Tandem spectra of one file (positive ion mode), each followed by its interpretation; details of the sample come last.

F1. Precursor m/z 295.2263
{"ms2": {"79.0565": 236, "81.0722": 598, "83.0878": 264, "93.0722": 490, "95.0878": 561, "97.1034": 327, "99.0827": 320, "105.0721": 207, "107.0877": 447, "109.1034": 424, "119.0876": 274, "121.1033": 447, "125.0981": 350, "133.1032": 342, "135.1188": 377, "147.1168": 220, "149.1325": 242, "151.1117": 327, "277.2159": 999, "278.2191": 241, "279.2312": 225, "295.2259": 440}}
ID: Composition C18H31O3+; not identified further. This scan alone may not settle the call. Some main peaks are unassigned, so the spectrum may be mixed. Retention time: 300 s.

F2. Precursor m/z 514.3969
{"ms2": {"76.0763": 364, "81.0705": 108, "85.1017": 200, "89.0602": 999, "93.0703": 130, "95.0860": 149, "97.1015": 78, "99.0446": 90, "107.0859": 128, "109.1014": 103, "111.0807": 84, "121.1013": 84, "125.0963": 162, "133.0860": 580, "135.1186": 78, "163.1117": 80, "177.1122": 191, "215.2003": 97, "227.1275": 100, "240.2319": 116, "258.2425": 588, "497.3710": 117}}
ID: Ion formula probably C25H56NO9+. Confidence 0.84. Retention time: 306 s.
Assigned peaks: 81.0705: C6H9+; 85.1017: C6H13+; 89.0602: C4H9O2+; 93.0703: C7H9+; 95.0860: C7H11+; 97.1015: C7H13+; 99.0446: C5H7O2+; 107.0859: C8H11+; 109.1014: C8H13+; 111.0807: C7H11O+; 121.1013: C9H13+; 125.0963: C8H13O+; 133.0860: C6H13O3+; 163.1117: C11H15O+; 177.1122: C8H17O4+; 215.2003: C13H27O2+; 227.1275: C12H19O4+; 240.2319: C15H30NO+; 258.2425: C15H32NO2+; 497.3710: C25H53O9+ loss of NH3

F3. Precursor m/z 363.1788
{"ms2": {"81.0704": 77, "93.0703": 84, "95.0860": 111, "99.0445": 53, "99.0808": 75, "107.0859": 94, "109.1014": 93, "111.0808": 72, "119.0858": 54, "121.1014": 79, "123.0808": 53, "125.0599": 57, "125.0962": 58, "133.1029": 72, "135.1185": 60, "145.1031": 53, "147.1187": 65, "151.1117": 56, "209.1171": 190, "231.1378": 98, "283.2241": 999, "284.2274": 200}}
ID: Ion formula probably C20H27O6+. The call may need more than this one scan. Some main peaks are unassigned, so the spectrum may be mixed. Retention time: 308 s.

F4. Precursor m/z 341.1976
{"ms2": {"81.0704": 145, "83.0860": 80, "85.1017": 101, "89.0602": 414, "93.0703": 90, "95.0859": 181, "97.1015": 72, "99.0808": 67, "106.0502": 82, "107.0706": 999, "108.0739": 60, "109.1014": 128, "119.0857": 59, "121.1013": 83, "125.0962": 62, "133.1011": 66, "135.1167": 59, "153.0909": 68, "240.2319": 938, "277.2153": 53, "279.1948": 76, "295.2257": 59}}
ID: Ion formula probably C18H29O6+. The call may need more than this one scan. Confidence 0.58. Retention time: 307 s.
Assigned peaks: 81.0704: C6H9+; 83.0860: C6H11+; 85.1017: C6H13+; 89.0602: C4H9O2+; 93.0703: C7H9+; 95.0859: C7H11+; 97.1015: C7H13+; 99.0808: C6H11O+; 107.0706: C4H11O3+; 109.1014: C8H13+; 119.0857: C9H11+; 121.1013: C9H13+; 125.0962: C8H13O+; 133.1011: C10H13+; 135.1167: C10H15+; 153.0909: C9H13O2+; 279.1948: C17H27O3+ loss of CH2O3

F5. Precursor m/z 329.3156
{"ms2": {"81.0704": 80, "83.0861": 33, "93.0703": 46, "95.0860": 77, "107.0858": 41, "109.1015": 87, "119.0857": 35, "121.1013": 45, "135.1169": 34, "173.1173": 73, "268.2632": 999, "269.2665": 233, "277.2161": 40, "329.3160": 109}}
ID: Tentatively N,N-dimethyl-3-(tetradecanoylamino)propan-1-amine oxide, CCCCCCCCCCCCCC(=O)NCCC[N+](C)(C)[O-] or a related isomer (C19H40N2O2, [M+H]+). Confidence 0.69. Retention time: 301 s.
Chance of each structure for C19H40N2O2 [M+H]+: 0.69 N,N-dimethyl-3-(tetradecanoylamino)propan-1-amine oxide, CCCCCCCCCCCCCC(=O)NCCC[N+](C)(C)[O-]; 0.31 something else
Assigned peaks: 81.0704: C6H9+; 93.0703: C7H9+; 95.0860: C7H11+; 107.0858: C8H11+; 109.1015: C8H13+; 121.1013: C9H13+; 268.2632: C17H34NO+ loss of C2H7NO; 329.3160: precursor

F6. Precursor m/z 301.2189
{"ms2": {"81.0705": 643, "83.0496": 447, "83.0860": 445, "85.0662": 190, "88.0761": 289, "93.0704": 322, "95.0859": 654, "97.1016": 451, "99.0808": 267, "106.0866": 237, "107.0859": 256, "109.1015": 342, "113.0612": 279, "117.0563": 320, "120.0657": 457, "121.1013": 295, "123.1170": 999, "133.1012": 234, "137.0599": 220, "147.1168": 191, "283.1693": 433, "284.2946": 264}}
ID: Low-mass fragments fit 123.1170 C9H15+, 109.1015 C8H13+, 99.0808 C6H11O+, 97.1016 C7H13+, 95.0859 C7H11+, 93.0704 C7H9+, 88.0761 C4H10NO+, 83.0860 C6H11+, 83.0496 C5H7O+, 81.0705 C6H9+. No formula scored well. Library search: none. Retention time: 298 s.

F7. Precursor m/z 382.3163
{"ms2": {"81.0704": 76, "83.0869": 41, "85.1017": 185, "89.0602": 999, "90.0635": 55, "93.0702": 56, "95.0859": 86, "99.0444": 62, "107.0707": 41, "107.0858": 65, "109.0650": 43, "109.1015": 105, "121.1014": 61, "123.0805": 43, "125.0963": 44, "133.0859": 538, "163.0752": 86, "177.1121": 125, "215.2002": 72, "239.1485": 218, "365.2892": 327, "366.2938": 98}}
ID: Tentatively 3,6,9,12,15-Pentaoxatetracosan-1-ol, CCCCCCCCCOCCOCCOCCOCCOCCO or a related isomer (C19H40O6, [M+NH4]+). Confidence 0.51. Retention time: 305 s.
Chance of each structure for C19H40O6 [M+NH4]+: 0.32 3,6,9,12,15-Pentaoxatetracosan-1-ol, CCCCCCCCCOCCOCCOCCOCCOCCO; 0.68 something else
Assigned peaks: 81.0704: C6H9+; 85.1017: C6H13+; 89.0602: C4H9O2+; 93.0702: C7H9+; 95.0859: C7H11+; 99.0444: C5H7O2+; 107.0707: C4H11O3+; 107.0858: C8H11+; 109.0650: C7H9O+; 109.1015: C8H13+; 121.1014: C9H13+; 125.0963: C8H13O+; 133.0859: C6H13O3+; 177.1121: C8H17O4+; 239.1485: C10H23O6+; 365.2892: C19H41O6+ loss of NH3

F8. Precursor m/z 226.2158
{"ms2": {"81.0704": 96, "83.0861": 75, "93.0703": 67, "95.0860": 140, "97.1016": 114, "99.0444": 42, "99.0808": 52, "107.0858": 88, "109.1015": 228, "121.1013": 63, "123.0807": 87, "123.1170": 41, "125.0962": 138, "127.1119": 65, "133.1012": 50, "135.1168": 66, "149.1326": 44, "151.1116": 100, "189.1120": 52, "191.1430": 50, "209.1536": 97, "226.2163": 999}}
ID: Ion formula probably C14H28NO+. May be an in-source fragment. Confidence 0.71. Retention time: 306 s.
Assigned peaks: 81.0704: C6H9+; 83.0861: C6H11+; 93.0703: C7H9+; 95.0860: C7H11+; 97.1016: C7H13+; 99.0808: C6H11O+; 107.0858: C8H11+; 109.1015: C8H13+; 121.1013: C9H13+; 123.1170: C9H15+; 125.0962: C8H13O+; 127.1119: C8H15O+ loss of C6H13N; 149.1326: C11H17+ loss of C3H11NO; 226.2163: precursor

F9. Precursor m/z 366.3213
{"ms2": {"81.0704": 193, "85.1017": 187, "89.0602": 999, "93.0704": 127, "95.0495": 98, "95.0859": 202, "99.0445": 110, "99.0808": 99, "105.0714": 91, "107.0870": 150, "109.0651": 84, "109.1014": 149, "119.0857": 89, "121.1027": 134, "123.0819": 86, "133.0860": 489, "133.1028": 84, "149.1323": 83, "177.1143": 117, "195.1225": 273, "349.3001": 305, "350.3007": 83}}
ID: Ion formula probably C19H44NO5+. Confidence 0.59. Retention time: 309 s.
Assigned peaks: 81.0704: C6H9+; 85.1017: C6H13+; 93.0704: C7H9+; 95.0495: C6H7O+; 95.0859: C7H11+; 99.0445: C5H7O2+; 99.0808: C6H11O+; 109.0651: C7H9O+; 109.1014: C8H13+; 119.0857: C9H11+; 149.1323: C11H17+; 195.1225: C8H19O5+

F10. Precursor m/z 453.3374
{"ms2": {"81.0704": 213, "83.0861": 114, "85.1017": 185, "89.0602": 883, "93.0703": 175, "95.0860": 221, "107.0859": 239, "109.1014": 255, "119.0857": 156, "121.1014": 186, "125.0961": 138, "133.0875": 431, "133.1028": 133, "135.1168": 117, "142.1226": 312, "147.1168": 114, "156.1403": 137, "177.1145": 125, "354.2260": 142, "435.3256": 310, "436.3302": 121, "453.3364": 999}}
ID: Composition C30H45O3+; not identified further. This scan alone may not settle the call. Confidence 0.96. Retention time: 304 s.
Assigned peaks: 81.0704: C6H9+; 83.0861: C6H11+; 85.1017: C6H13+; 93.0703: C7H9+; 95.0860: C7H11+; 107.0859: C8H11+; 109.1014: C8H13+; 119.0857: C9H11+; 121.1014: C9H13+; 125.0961: C8H13O+; 135.1168: C10H15+; 147.1168: C11H15+; 435.3256: C30H43O2+ loss of H2O; 453.3364: precursor

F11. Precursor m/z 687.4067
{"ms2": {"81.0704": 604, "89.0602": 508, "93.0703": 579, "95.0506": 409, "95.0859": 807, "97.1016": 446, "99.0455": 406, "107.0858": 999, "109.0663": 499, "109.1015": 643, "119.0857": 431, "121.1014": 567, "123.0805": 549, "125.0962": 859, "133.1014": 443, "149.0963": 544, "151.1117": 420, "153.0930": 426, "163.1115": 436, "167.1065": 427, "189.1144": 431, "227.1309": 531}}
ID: Low-mass fragments fit 149.0963 C10H13O+, 133.1014 C10H13+, 125.0962 C8H13O+, 121.1014 C9H13+, 119.0857 C9H11+, 109.1015 C8H13+, 107.0858 C8H11+, 97.1016 C7H13+, 95.0859 C7H11+, 93.0703 C7H9+, 89.0602 C4H9O2+, 81.0704 C6H9+. Often a marker: 89.0602 (polyethylene glycol unit); isomers are possible. No formula scored well. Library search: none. Retention time: 299 s.

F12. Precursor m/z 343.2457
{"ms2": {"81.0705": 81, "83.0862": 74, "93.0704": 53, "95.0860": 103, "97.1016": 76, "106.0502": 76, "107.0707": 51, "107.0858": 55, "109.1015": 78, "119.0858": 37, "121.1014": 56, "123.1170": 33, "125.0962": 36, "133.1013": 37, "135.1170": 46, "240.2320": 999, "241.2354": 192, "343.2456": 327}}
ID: Low-mass fragments fit 121.1014 C9H13+, 109.1015 C8H13+, 107.0858 C8H11+, 107.0707 C4H11O3+, 106.0502 C3H8NO3+, 97.1016 C7H13+, 95.0860 C7H11+, 93.0704 C7H9+, 83.0862 C6H11+, 81.0705 C6H9+. No formula scored well. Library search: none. Retention time: 306 s.

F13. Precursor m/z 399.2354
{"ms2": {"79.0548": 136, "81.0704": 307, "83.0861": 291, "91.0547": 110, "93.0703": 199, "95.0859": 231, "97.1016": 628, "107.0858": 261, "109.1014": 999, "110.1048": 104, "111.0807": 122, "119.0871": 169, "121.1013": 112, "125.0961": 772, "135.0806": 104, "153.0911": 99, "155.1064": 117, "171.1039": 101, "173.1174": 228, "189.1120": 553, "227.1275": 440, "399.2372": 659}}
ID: Likely formula C21H34O7 ([M+H]+, ion C21H35O7+). Confidence 0.72. Retention time: 305 s.
Assigned peaks: 79.0548: C6H7+; 81.0704: C6H9+; 83.0861: C6H11+; 91.0547: C7H7+; 93.0703: C7H9+; 95.0859: C7H11+; 97.1016: C7H13+; 107.0858: C8H11+; 109.1014: C8H13+; 111.0807: C7H11O+; 121.1013: C9H13+; 125.0961: C8H13O+; 135.0806: C9H11O+; 153.0911: C9H13O2+; 155.1064: C9H15O2+; 173.1174: C9H17O3+; 189.1120: C9H17O4+; 227.1275: C12H19O4+; 399.2372: precursor

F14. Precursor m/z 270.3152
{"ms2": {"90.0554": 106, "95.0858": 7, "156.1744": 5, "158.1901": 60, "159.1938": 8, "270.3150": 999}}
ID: Ion formula probably C18H40N+. Retention time: 309 s.

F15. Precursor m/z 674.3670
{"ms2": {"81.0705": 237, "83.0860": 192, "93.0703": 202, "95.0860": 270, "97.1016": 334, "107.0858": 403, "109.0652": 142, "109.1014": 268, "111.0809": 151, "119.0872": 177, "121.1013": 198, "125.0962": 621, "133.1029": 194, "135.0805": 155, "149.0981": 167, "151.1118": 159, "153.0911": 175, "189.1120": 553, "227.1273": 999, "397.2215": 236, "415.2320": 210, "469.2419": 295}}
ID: Low-mass fragments fit 151.1118 C10H15O+, 135.0805 C9H11O+, 125.0962 C8H13O+, 121.1013 C9H13+, 111.0809 C7H11O+, 109.1014 C8H13+, 109.0652 C7H9O+, 107.0858 C8H11+, 97.1016 C7H13+, 95.0860 C7H11+, 93.0703 C7H9+, 83.0860 C6H11+, 81.0705 C6H9+. No formula scored well. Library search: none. Retention time: 299 s.

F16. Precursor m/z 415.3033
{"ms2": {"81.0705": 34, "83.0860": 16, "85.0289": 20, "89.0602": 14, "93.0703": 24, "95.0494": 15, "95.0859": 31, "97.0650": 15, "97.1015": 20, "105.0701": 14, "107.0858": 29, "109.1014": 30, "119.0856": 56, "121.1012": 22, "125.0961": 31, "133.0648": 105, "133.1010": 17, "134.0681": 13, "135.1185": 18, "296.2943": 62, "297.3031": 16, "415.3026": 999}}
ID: Likely formula C21H44O6 ([M+Na]+, ion C21H44NaO6+). This ion alone may not settle the call. Confidence 0.83. Retention time: 310 s.
Assigned peaks: 81.0705: C6H9+; 83.0860: C6H11+; 85.0289: C4H5O2+; 93.0703: C7H9+; 95.0494: C6H7O+; 95.0859: C7H11+; 97.0650: C6H9O+; 97.1015: C7H13+; 105.0701: C8H9+; 107.0858: C8H11+; 109.1014: C8H13+; 119.0856: C9H11+; 121.1012: C9H13+; 125.0961: C8H13O+; 133.0648: C9H9O+; 133.1010: C10H13+; 415.3026: precursor

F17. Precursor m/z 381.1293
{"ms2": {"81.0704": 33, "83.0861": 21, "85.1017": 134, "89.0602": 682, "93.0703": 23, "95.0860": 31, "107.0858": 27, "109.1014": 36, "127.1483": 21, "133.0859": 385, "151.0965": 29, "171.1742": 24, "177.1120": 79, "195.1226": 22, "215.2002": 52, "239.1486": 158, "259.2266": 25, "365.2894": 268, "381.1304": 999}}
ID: Likely formula C20H22O6 ([M+Na]+, ion C20H22NaO6+). This scan alone may not settle the call. Confidence 0.83. Retention time: 304 s.
Chance of each structure for C20H22O6 [M+Na]+: 0.14 Triptonide, CC(C)C12OC1C1OC13C1(C)CCC4=C(COC4=O)C1CC1OC13C2=O; 0.05 pinoresinol, COc1cc(C2OCC3C(c4ccc(O)c(OC)c4)OCC23)ccc1O; 0.81 something else
Assigned peaks: 81.0704: C6H9+; 85.1017: C6H13+; 89.0602: C4H9O2+; 95.0860: C7H11+; 109.1014: C8H13+; 133.0859: C6H13O3+; 151.0965: C6H15O4+; 177.1120: C8H17O4+; 381.1304: precursor

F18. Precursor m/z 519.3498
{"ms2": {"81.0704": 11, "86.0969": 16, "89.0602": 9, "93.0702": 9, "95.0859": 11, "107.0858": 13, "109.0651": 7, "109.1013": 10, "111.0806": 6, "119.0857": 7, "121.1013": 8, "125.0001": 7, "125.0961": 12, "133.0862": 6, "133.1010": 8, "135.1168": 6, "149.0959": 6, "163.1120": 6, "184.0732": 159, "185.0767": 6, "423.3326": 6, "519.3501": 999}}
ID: Low-mass fragments fit 121.1013 C9H13+, 109.1013 C8H13+, 107.0858 C8H11+, 95.0859 C7H11+, 93.0702 C7H9+, 89.0602 C4H9O2+, 86.0969 C5H12N+, 81.0704 C6H9+. No formula scored well. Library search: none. Retention time: 303 s.

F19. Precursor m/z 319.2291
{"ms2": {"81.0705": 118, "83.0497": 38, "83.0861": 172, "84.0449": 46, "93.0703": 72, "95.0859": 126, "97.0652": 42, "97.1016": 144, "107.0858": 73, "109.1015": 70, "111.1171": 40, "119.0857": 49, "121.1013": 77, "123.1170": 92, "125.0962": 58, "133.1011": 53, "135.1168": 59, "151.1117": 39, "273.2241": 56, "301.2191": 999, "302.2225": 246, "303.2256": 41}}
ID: Neutral losses: H2O to 301.2191. Candidate ion formulas, none certain: C17H35O3S+ (score 0.84, explains 86%). If right, neutral C17H34O3S, [M+H]+. If C17H35O3S+: fragment formulas: 301.2191 C17H33O2S+, 273.2241 C16H33OS+, 135.1168 C10H15+, 133.1011 C10H13+, 125.0962 C8H13O+, 123.1170 C9H15+, 121.1013 C9H13+, 119.0857 C9H11+, 111.1171 C8H15+, 109.1015 C8H13+, 107.0858 C8H11+, 97.1016 C7H13+, 97.0652 C6H9O+, 95.0859 C7H11+, 93.0703 C7H9+, 83.0861 C6H11+, 81.0705 C6H9+. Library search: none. Retention time: 298 s.

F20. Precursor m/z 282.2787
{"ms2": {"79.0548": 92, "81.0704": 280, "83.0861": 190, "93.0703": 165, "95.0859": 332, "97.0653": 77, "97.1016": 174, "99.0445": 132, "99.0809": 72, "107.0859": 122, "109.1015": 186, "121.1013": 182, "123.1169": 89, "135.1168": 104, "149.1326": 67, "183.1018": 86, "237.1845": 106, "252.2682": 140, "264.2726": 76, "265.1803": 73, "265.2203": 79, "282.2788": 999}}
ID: Likely formula C18H35NO ([M+H]+, ion C18H36NO+). Confidence 0.72. Retention time: 307 s.
Assigned peaks: 79.0548: C6H7+; 81.0704: C6H9+; 83.0861: C6H11+; 93.0703: C7H9+; 95.0859: C7H11+; 97.0653: C6H9O+; 97.1016: C7H13+; 99.0809: C6H11O+; 107.0859: C8H11+; 109.1015: C8H13+; 121.1013: C9H13+; 123.1169: C9H15+; 135.1168: C10H15+; 149.1326: C11H17+; 252.2682: C17H34N+ loss of CH2O; 282.2788: precursor

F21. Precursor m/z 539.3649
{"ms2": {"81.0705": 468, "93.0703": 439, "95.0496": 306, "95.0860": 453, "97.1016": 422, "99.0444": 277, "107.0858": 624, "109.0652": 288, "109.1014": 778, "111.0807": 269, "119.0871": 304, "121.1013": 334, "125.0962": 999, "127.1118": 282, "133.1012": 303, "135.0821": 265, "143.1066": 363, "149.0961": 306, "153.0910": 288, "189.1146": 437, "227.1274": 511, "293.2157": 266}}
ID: Low-mass fragments fit 149.0961 C10H13O+, 133.1012 C10H13+, 127.1118 C8H15O+, 125.0962 C8H13O+, 121.1013 C9H13+, 111.0807 C7H11O+, 109.1014 C8H13+, 109.0652 C7H9O+, 107.0858 C8H11+, 99.0444 C5H7O2+, 97.1016 C7H13+, 95.0860 C7H11+, 95.0496 C6H7O+, 93.0703 C7H9+, 81.0705 C6H9+. No formula scored well. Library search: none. Retention time: 301 s.

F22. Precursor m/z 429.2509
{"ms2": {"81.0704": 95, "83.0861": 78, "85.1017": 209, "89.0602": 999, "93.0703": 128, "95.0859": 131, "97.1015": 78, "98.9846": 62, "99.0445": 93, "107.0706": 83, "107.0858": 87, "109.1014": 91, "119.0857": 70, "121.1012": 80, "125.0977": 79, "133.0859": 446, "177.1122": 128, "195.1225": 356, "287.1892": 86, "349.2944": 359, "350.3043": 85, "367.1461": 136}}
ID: Ion formula probably C19H41O8S+. Confidence 0.61. Retention time: 309 s.
Chance of each structure for C19H40O8S [M+H]+: 0.38 CCCCCCCCCCCOCCOCCOCCOCCOS(=O)(=O)O; 0.62 something else
Assigned peaks: 81.0704: C6H9+; 83.0861: C6H11+; 85.1017: C6H13+; 89.0602: C4H9O2+; 93.0703: C7H9+; 95.0859: C7H11+; 97.1015: C7H13+; 99.0445: C5H7O2+; 107.0706: C4H11O3+; 107.0858: C8H11+; 109.1014: C8H13+; 119.0857: C9H11+; 121.1012: C9H13+; 133.0859: C6H13O3+; 177.1122: C8H17O4+; 195.1225: C8H19O5+; 349.2944: C19H41O5+ loss of SO3

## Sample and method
Sample origin: Homo sapiens
Mass spectrometer: Q Exactive
Study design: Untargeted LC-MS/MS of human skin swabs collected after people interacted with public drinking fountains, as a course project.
Material: skin swab
Data set: Wide MS Course Group 5 Person 1 through 2
Accession: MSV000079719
